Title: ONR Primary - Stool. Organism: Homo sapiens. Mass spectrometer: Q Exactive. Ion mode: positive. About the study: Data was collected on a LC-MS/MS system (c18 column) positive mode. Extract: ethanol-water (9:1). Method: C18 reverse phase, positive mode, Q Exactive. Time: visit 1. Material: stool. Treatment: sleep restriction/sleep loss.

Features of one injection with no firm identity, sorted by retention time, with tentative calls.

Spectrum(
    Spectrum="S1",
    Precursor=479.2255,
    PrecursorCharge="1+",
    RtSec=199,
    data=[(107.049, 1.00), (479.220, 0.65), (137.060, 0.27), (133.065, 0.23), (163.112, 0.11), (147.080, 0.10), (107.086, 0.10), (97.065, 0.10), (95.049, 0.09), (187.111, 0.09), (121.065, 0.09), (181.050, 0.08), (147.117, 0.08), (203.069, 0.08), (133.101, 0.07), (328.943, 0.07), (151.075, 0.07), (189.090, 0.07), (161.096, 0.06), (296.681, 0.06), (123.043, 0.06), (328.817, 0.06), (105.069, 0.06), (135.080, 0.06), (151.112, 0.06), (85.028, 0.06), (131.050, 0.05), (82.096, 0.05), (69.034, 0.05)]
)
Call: Low-mass fragments fit 163.112 C11H15O+, 147.117 C11H15+, 147.080 C10H11O+, 133.101 C10H13+, 107.086 C8H11+, 107.049 C7H7O+, 105.069 C8H9+, 97.065 C6H9O+, 95.049 C6H7O+, 85.028 C4H5O2+. No confident formula. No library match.

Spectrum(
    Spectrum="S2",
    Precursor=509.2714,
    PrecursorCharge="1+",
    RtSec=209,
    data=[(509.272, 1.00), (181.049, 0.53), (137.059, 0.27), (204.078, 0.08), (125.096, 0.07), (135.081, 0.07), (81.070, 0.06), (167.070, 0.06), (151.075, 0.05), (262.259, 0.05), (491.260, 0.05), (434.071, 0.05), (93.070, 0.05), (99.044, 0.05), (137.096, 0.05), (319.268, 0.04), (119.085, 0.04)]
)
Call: Ranked ion formulas (unconfirmed): C25H42NaO9+ (85% of fragment height). The first would be C25H42O9 as [M+Na]+. Assuming C25H42NaO9+: main product ions: 491.260 C25H40NaO8+, 181.049 C9H9O4+, 167.070 C9H11O3+, 151.075 C9H11O2+, 137.096 C9H13O+, 137.059 C8H9O2+, 119.085 C9H11+, 99.044 C5H7O2+, 93.070 C7H9+, 81.070 C6H9+. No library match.

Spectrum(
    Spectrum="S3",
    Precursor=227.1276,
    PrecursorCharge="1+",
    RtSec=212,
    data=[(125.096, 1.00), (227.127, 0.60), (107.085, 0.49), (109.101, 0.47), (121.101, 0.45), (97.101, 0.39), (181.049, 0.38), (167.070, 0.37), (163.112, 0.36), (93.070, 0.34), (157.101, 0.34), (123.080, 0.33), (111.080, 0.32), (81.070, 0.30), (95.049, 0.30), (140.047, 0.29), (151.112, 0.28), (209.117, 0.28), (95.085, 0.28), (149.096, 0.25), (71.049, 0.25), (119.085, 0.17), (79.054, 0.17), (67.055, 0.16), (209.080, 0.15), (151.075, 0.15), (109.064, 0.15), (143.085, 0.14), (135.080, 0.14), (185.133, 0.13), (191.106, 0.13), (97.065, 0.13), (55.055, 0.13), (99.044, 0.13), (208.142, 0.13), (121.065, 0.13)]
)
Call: Ion formula C12H19O4+; adduct and structure open. A better scan would help confirm this.
Fragment ions: 55.055 = C4H7+ | 67.055 = C5H7+ | 71.049 = C4H7O+ | 79.054 = C6H7+ | 81.070 = C6H9+ | 93.070 = C7H9+ | 95.049 = C6H7O+ | 95.085 = C7H11+ | 97.065 = C6H9O+ | 97.101 = C7H13+ | 99.044 = C5H7O2+ | 107.085 = C8H11+ | 109.064 = C7H9O+ | 109.101 = C8H13+ | 111.080 = C7H11O+ | 119.085 = C9H11+ | 121.065 = C8H9O+ | 140.047 = C7H8O3+• | 143.085 = C11H11+ (loss of CH8O4) | 149.096 = C10H13O+ (loss of C2H6O3) | 151.075 = C9H11O2+ (loss of C3H8O2) | 151.112 = C10H15O+ (loss of C2H4O3) | 163.112 = C11H15O+ (loss of CH2O2 + H2O) | 167.070 = C9H11O3+ (loss of C3H8O) | 191.106 = C12H15O2+ (loss of 2 H2O) | 209.117 = C12H17O3+ (loss of H2O) | 227.127 = C12H19O4+ precursor

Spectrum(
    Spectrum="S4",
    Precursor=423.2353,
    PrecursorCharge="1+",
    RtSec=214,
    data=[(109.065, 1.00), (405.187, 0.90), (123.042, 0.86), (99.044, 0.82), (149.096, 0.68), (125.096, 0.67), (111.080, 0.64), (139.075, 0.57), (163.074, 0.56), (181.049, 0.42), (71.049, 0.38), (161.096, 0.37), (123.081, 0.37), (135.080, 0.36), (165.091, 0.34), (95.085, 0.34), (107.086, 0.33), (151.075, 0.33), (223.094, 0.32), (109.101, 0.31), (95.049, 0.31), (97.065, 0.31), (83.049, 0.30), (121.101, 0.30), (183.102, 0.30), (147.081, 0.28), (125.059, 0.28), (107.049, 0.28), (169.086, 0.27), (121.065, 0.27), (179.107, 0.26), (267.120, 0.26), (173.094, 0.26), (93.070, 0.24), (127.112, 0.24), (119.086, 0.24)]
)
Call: Low-mass fragments fit 165.091 C10H13O2+, 149.096 C10H13O+, 127.112 C8H15O+, 121.065 C8H9O+, 119.086 C9H11+, 111.080 C7H11O+, 109.101 C8H13+, 109.065 C7H9O+, 107.086 C8H11+, 107.049 C7H7O+, 99.044 C5H7O2+, 97.065 C6H9O+, 95.085 C7H11+, 95.049 C6H7O+, 93.070 C7H9+, 83.049 C5H7O+, 71.049 C4H7O+. No confident formula. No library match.

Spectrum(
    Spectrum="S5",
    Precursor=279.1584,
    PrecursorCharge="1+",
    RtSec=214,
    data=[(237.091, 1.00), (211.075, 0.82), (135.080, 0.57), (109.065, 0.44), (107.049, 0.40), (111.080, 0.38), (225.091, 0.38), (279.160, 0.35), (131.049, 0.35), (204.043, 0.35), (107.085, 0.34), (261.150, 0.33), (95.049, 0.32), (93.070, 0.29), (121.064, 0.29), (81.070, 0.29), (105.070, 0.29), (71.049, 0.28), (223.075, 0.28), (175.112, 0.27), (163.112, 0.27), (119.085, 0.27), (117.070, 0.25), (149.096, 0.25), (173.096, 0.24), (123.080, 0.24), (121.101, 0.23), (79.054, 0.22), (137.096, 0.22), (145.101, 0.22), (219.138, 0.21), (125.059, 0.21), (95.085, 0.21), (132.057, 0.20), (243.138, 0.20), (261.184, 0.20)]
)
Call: Ion C16H23O4+, likely [M+H]+ of C16H22O4; structure open.
Fragment ions: 71.049 = C4H7O+ | 79.054 = C6H7+ | 81.070 = C6H9+ | 93.070 = C7H9+ | 95.049 = C6H7O+ | 95.085 = C7H11+ | 105.070 = C8H9+ | 107.049 = C7H7O+ | 107.085 = C8H11+ | 109.065 = C7H9O+ | 111.080 = C7H11O+ | 117.070 = C9H9+ | 119.085 = C9H11+ | 121.064 = C8H9O+ | 125.059 = C7H9O2+ | 131.049 = C9H7O+ | 132.057 = C9H8O+• | 137.096 = C9H13O+ | 145.101 = C11H13+ | 149.096 = C10H13O+ | 163.112 = C11H15O+ | 173.096 = C12H13O+ | 175.112 = C12H15O+ | 219.138 = C14H19O2+ (loss of C2H4O2) | 243.138 = C16H19O2+ (loss of 2 H2O) | 279.160 = C16H23O4+ precursor

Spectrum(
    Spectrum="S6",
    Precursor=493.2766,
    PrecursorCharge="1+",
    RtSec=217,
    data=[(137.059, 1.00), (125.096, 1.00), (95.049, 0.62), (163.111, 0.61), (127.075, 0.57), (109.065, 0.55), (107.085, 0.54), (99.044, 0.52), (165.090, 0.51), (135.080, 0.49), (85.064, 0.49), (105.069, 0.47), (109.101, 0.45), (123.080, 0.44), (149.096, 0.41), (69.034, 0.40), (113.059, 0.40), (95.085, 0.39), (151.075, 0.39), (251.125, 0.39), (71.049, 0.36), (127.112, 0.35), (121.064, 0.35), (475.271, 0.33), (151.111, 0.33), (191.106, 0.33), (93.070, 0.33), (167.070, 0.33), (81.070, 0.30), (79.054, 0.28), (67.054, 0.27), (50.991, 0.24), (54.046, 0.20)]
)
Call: Low-mass fragments fit 163.111 C11H15O+, 151.111 C10H15O+, 149.096 C10H13O+, 127.112 C8H15O+, 127.075 C7H11O2+, 113.059 C6H9O2+, 109.101 C8H13+, 109.065 C7H9O+, 107.085 C8H11+, 105.069 C8H9+, 99.044 C5H7O2+, 95.085 C7H11+, 95.049 C6H7O+, 93.070 C7H9+, 85.064 C5H9O+, 81.070 C6H9+, 79.054 C6H7+, 71.049 C4H7O+, 69.034 C4H5O+, 67.054 C5H7+. No confident formula. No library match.

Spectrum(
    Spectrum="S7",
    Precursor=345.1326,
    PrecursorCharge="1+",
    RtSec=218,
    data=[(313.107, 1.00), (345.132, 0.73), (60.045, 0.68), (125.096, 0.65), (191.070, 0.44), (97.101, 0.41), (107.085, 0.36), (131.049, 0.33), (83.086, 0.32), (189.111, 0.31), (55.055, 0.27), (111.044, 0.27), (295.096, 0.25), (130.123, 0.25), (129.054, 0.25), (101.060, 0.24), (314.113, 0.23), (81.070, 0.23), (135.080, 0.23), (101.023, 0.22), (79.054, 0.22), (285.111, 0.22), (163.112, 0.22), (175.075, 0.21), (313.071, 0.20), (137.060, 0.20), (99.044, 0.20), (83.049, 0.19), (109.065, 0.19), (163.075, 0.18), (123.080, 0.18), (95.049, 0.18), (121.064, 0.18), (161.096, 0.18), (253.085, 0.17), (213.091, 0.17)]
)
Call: Ion formula probably C19H21O6+.
Fragment ions: 55.055 = C4H7+ | 79.054 = C6H7+ | 81.070 = C6H9+ | 83.049 = C5H7O+ | 83.086 = C6H11+ | 95.049 = C6H7O+ | 97.101 = C7H13+ | 99.044 = C5H7O2+ | 101.023 = C4H5O3+ | 101.060 = C5H9O2+ | 107.085 = C8H11+ | 109.065 = C7H9O+ | 111.044 = C6H7O2+ | 121.064 = C8H9O+ | 129.054 = C6H9O3+ | 131.049 = C9H7O+ | 137.060 = C8H9O2+ | 161.096 = C11H13O+ | 163.075 = C10H11O2+ | 163.112 = C11H15O+ | 175.075 = C11H11O2+ | 191.070 = C11H11O3+ | 213.091 = C14H13O2+ | 253.085 = C16H13O3+ (loss of C3H8O3) | 295.096 = C18H15O4+ (loss of CH6O2) | 313.107 = C18H17O5+ (loss of CH4O) | 345.132 = C19H21O6+ precursor

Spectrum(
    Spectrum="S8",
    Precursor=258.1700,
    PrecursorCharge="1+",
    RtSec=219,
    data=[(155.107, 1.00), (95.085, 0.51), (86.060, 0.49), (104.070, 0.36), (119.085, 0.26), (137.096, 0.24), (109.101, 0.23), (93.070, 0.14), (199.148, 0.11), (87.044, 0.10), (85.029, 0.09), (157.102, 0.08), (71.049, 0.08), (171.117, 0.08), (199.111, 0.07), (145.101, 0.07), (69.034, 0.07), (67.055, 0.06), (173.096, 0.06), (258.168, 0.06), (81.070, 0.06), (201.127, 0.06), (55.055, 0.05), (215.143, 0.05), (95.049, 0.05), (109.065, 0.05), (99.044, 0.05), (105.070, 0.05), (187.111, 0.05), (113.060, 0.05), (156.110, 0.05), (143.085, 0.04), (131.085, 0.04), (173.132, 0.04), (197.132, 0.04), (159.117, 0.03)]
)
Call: Ion C13H24NO4+, likely [M+H]+ of C13H23NO4; structure open.
Fragment ions: 55.055 = C4H7+ | 67.055 = C5H7+ | 69.034 = C4H5O+ | 71.049 = C4H7O+ | 81.070 = C6H9+ | 85.029 = C4H5O2+ | 86.060 = C4H8NO+ | 87.044 = C4H7O2+ | 93.070 = C7H9+ | 95.049 = C6H7O+ | 95.085 = C7H11+ | 99.044 = C5H7O2+ | 104.070 = C4H10NO2+ | 105.070 = C8H9+ | 109.065 = C7H9O+ | 109.101 = C8H13+ | 113.060 = C6H9O2+ | 119.085 = C9H11+ | 131.085 = C10H11+ | 137.096 = C9H13O+ | 143.085 = C11H11+ | 145.101 = C11H13+ | 155.107 = C9H15O2+ | 157.102 = C12H13+ | 173.096 = C12H13O+ (loss of CH11NO3) | 187.111 = C13H15O+ (loss of H9NO3) | 258.168 = C13H24NO4+ precursor

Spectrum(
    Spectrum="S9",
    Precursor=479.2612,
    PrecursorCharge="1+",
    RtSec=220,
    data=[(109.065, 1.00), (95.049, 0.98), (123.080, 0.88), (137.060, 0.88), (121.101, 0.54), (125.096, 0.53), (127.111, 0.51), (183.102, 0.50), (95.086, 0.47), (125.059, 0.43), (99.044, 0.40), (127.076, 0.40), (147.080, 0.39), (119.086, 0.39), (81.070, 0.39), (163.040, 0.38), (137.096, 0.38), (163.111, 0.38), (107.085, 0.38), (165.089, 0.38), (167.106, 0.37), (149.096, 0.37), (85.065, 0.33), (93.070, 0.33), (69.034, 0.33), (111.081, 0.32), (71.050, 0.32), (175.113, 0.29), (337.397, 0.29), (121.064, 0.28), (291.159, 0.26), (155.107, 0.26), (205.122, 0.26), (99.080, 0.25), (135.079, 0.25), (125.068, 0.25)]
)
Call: Low-mass fragments fit 163.111 C11H15O+, 155.107 C9H15O2+, 149.096 C10H13O+, 147.080 C10H11O+, 137.096 C9H13O+, 137.060 C8H9O2+, 127.111 C8H15O+, 127.076 C7H11O2+, 125.059 C7H9O2+, 121.064 C8H9O+, 119.086 C9H11+, 111.081 C7H11O+, 109.065 C7H9O+, 107.085 C8H11+, 99.080 C6H11O+, 99.044 C5H7O2+, 95.086 C7H11+, 95.049 C6H7O+, 93.070 C7H9+, 85.065 C5H9O+, 81.070 C6H9+, 71.050 C4H7O+, 69.034 C4H5O+. No confident formula. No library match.

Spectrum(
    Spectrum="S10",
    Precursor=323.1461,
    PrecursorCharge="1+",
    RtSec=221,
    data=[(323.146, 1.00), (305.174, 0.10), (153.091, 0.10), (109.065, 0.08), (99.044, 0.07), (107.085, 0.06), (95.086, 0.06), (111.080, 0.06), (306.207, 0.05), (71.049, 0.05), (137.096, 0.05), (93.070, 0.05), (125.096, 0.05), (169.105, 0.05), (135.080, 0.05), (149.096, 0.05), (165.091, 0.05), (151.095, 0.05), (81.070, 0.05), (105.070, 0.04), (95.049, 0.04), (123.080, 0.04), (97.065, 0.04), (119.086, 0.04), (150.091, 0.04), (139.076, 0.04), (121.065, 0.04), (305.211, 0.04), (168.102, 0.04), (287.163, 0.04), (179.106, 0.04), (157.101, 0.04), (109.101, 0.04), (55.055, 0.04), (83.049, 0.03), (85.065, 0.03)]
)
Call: Ion formula C15H24NaO6+; adduct and structure open. This ion alone may not settle the call.
Fragment ions: 55.055 = C4H7+ | 71.049 = C4H7O+ | 81.070 = C6H9+ | 83.049 = C5H7O+ | 85.065 = C5H9O+ | 93.070 = C7H9+ | 95.049 = C6H7O+ | 95.086 = C7H11+ | 97.065 = C6H9O+ | 99.044 = C5H7O2+ | 105.070 = C8H9+ | 107.085 = C8H11+ | 109.065 = C7H9O+ | 109.101 = C8H13+ | 111.080 = C7H11O+ | 119.086 = C9H11+ | 121.065 = C8H9O+ | 137.096 = C9H13O+ | 139.076 = C8H11O2+ | 149.096 = C10H13O+ | 153.091 = C9H13O2+ | 157.101 = C12H13+ | 165.091 = C10H13O2+ | 179.106 = C11H15O2+ | 323.146 = C15H24NaO6+ precursor

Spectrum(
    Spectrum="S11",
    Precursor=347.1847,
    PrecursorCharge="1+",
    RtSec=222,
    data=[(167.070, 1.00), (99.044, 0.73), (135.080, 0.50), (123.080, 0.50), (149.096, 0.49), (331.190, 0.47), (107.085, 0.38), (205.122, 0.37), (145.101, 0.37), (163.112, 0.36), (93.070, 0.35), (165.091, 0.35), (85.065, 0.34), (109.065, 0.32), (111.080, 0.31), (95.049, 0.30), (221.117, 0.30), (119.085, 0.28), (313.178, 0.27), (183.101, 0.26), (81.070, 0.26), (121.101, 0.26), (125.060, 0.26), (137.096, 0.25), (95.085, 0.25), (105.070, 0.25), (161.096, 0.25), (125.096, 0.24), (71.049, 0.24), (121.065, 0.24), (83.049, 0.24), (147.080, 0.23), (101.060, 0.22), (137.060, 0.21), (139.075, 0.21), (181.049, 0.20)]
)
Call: Ion formula probably C20H27O5+. This ion alone may not settle the call.
Fragment ions: 71.049 = C4H7O+ | 81.070 = C6H9+ | 83.049 = C5H7O+ | 85.065 = C5H9O+ | 93.070 = C7H9+ | 95.049 = C6H7O+ | 95.085 = C7H11+ | 99.044 = C5H7O2+ | 101.060 = C5H9O2+ | 105.070 = C8H9+ | 107.085 = C8H11+ | 109.065 = C7H9O+ | 111.080 = C7H11O+ | 119.085 = C9H11+ | 121.065 = C8H9O+ | 125.060 = C7H9O2+ | 137.060 = C8H9O2+ | 137.096 = C9H13O+ | 139.075 = C8H11O2+ | 145.101 = C11H13+ | 147.080 = C10H11O+ | 149.096 = C10H13O+ | 161.096 = C11H13O+ | 163.112 = C11H15O+ | 165.091 = C10H13O2+ | 167.070 = C9H11O3+ | 181.049 = C9H9O4+ | 183.101 = C10H15O3+ | 205.122 = C13H17O2+ | 221.117 = C13H17O3+

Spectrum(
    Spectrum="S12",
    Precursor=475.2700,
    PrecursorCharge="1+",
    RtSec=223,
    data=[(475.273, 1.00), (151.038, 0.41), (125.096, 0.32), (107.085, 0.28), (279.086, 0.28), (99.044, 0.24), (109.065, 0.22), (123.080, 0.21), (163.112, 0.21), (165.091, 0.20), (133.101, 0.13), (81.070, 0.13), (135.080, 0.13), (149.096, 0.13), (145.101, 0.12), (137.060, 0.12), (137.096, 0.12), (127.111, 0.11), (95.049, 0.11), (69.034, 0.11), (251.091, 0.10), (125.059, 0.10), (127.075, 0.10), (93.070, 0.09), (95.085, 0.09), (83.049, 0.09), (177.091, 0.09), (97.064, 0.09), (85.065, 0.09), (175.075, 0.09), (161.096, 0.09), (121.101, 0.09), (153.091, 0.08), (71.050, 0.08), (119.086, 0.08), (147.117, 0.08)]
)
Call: Low-mass fragments fit 163.112 C11H15O+, 153.091 C9H13O2+, 151.038 C8H7O3+, 149.096 C10H13O+, 147.117 C11H15+, 145.101 C11H13+, 137.096 C9H13O+, 137.060 C8H9O2+, 133.101 C10H13+, 127.111 C8H15O+, 127.075 C7H11O2+, 125.059 C7H9O2+, 119.086 C9H11+, 109.065 C7H9O+, 107.085 C8H11+, 99.044 C5H7O2+, 97.064 C6H9O+, 95.085 C7H11+, 95.049 C6H7O+, 93.070 C7H9+, 85.065 C5H9O+, 83.049 C5H7O+, 81.070 C6H9+, 69.034 C4H5O+. Ranked ion formulas (unconfirmed): C24H43O7S+ (94% of fragment height). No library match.

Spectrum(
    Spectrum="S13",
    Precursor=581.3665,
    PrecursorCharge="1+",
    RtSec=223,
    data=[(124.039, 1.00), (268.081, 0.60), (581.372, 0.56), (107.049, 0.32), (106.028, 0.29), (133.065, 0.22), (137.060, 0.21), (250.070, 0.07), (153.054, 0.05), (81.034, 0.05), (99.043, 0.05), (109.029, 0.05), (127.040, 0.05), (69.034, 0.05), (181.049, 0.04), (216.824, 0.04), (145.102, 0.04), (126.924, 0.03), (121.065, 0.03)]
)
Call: Low-mass fragments fit 153.054 C8H9O3+, 137.060 C8H9O2+, 124.039 C6H6NO2+, 109.029 C6H5O2+, 107.049 C7H7O+, 81.034 C5H5O+. No confident formula. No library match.

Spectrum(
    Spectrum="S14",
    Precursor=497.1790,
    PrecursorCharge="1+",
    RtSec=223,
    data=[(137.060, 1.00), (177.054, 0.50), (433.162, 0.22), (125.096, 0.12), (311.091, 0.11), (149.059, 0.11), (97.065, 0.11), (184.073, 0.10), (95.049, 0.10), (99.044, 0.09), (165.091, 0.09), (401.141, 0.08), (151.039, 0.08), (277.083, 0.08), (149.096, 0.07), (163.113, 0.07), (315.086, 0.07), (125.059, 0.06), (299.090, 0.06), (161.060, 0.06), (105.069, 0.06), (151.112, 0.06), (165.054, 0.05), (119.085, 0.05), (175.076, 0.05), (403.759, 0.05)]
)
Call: Ion C27H29O9+, likely [M+H]+ of C27H28O9; structure open.
Fragment ions: 95.049 = C6H7O+ | 97.065 = C6H9O+ | 99.044 = C5H7O2+ | 105.069 = C8H9+ | 119.085 = C9H11+ | 137.060 = C8H9O2+ | 149.059 = C9H9O2+ | 149.096 = C10H13O+ | 151.039 = C8H7O3+ | 151.112 = C10H15O+ | 161.060 = C10H9O2+ | 163.113 = C11H15O+ | 165.054 = C9H9O3+ | 165.091 = C10H13O2+ | 175.076 = C11H11O2+ | 177.054 = C10H9O3+ | 184.073 = C9H12O4+• | 311.091 = C18H15O5+ | 315.086 = C17H15O6+

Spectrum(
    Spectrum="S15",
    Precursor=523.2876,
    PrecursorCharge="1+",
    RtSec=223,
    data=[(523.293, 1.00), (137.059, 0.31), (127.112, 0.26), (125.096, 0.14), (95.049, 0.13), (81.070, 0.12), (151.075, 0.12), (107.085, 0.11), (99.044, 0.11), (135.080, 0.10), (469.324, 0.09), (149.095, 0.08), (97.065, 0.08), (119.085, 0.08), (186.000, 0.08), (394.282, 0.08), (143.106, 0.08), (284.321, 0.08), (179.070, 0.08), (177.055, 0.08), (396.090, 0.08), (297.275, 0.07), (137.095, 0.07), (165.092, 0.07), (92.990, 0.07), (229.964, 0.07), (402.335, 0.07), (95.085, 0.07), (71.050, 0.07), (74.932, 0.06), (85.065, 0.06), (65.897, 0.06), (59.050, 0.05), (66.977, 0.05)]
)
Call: Low-mass fragments fit 127.112 C8H15O+, 119.085 C9H11+, 107.085 C8H11+, 99.044 C5H7O2+, 97.065 C6H9O+, 95.085 C7H11+, 95.049 C6H7O+, 85.065 C5H9O+, 81.070 C6H9+, 71.050 C4H7O+, 59.050 C3H7O+. No confident formula. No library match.

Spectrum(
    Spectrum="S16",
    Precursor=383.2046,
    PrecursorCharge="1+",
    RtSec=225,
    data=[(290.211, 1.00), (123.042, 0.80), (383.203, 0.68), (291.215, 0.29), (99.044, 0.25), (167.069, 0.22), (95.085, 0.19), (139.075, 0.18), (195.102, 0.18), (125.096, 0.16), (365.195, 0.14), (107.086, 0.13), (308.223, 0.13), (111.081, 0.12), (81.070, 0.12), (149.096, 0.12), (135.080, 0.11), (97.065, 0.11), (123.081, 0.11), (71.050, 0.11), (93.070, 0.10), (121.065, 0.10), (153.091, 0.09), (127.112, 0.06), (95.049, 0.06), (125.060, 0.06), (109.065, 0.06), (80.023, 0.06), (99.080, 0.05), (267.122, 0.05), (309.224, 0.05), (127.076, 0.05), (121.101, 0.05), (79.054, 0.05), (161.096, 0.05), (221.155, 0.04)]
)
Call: Neutral losses: H2O to 365.195. Low-mass fragments fit 153.091 C9H13O2+, 149.096 C10H13O+, 127.112 C8H15O+, 125.060 C7H9O2+, 121.065 C8H9O+, 111.081 C7H11O+, 109.065 C7H9O+, 107.086 C8H11+, 99.080 C6H11O+, 99.044 C5H7O2+, 97.065 C6H9O+, 95.085 C7H11+, 95.049 C6H7O+, 93.070 C7H9+, 81.070 C6H9+, 71.050 C4H7O+. No confident formula. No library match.
